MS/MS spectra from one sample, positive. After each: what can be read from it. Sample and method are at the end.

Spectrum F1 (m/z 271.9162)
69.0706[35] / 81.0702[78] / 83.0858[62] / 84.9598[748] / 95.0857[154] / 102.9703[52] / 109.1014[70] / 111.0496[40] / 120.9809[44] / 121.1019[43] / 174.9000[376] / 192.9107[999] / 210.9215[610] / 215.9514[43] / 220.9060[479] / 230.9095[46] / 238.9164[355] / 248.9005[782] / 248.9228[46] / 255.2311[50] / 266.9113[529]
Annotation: Likely inorganic or metal-containing ion. RT 507 s.

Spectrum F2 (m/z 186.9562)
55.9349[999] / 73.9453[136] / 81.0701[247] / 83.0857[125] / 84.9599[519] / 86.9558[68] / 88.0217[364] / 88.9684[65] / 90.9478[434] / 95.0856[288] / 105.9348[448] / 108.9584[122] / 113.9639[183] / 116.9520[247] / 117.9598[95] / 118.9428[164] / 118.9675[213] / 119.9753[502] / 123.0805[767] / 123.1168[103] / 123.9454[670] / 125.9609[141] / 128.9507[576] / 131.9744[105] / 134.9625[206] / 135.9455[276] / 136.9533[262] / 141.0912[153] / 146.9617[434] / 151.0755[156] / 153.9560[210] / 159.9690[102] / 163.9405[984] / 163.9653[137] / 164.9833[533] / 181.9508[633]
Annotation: Likely inorganic or metal-containing ion. RT 510 s.

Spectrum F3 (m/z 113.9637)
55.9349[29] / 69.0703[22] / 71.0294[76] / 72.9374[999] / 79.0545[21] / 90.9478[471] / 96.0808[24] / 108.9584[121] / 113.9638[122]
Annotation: Probably not a sample metabolite as such: iron adduct ion, FeC2H4NO+. RT 507 s.

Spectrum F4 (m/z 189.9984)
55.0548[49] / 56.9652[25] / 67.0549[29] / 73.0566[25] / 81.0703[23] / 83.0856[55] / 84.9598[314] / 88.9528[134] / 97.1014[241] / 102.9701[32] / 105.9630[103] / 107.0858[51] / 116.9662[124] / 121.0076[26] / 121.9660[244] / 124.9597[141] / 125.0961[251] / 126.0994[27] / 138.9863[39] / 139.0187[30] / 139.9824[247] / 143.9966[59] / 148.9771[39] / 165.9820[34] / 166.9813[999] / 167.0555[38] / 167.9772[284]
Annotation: Likely inorganic or metal-containing ion. RT 509 s.

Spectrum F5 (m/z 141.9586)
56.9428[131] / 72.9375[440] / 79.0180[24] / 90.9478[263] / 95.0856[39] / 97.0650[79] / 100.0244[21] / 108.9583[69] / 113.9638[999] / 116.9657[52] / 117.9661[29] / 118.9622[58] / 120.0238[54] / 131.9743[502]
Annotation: Likely inorganic or metal-containing ion. RT 508 s.

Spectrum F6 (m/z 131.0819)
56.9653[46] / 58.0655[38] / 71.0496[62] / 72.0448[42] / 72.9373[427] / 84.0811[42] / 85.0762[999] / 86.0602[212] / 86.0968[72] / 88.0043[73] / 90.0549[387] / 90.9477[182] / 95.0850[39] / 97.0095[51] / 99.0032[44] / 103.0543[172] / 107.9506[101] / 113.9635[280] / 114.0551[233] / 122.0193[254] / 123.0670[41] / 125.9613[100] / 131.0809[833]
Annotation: Ion formula probably C5H11N2O2+. A better scan would help confirm this. RT 514 s.
Fragment ions: 71.0496: C4H7O+ (CH4N2O lost); 72.0448: C3H6NO+ (C2H5NO lost); 85.0762: C4H9N2+ (CH2O2 lost); 86.0602: C4H8NO+ (CH3NO lost); 90.0549: C3H8NO2+ (C2H3N lost); 114.0551: C5H8NO2+ (NH3 lost); 131.0809: precursor

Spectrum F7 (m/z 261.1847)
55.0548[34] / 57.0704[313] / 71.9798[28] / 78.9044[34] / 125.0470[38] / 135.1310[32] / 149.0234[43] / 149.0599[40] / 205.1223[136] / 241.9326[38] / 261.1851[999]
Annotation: Likely formula C17H24O2 ([M+H]+, ion C17H25O2+). RT 513 s.
Fragment ions: 55.0548: C4H7+; 57.0704: C4H9+; 149.0599: C9H9O2+ (C8H16 lost); 205.1223: C13H17O2+ (C4H8 lost); 261.1851: precursor

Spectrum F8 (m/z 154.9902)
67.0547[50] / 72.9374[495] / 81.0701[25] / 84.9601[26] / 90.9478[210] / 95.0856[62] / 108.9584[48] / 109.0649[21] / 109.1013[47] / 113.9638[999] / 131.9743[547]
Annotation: Likely inorganic or metal-containing ion. RT 510 s.

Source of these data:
Mass spectrometer: Q Exactive
Study design: Metabolomics of human urine, feces and swabs of skin, oral, nasal, anal and vaginal sites from women living along an urbanization gradient, from jungle villages to the city. The design compares rural and urban living within each body site.
This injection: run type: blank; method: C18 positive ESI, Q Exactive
Data set: Amerindians UrbanizationGradient
Keywords: feces, urine, skin, urban
MassIVE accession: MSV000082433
